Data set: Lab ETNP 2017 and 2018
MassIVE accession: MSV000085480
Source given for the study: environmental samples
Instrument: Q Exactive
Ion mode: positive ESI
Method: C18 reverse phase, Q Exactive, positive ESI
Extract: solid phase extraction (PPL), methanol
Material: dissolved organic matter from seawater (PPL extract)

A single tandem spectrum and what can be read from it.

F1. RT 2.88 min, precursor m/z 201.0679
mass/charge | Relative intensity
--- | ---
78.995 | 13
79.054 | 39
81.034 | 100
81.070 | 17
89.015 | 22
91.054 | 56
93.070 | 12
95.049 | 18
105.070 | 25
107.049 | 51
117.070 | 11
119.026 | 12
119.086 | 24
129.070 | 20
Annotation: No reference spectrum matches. Ranked ion formulas (unconfirmed): C10H14ClO2+ (100% of fragment height); C9H14O3P+ (89% of fragment height). Assuming C10H14ClO2+: fragment formulas: 129.070 C10H9+, 119.086 C9H11+, 119.026 C5H8ClO+, 117.070 C9H9+, 107.049 C7H7O+, 105.070 C8H9+, 95.049 C6H7O+, 93.070 C7H9+, 91.054 C7H7+, 89.015 C4H6Cl+, 81.070 C6H9+, 81.034 C5H5O+, 79.054 C6H7+, 78.995 C2H4ClO+.
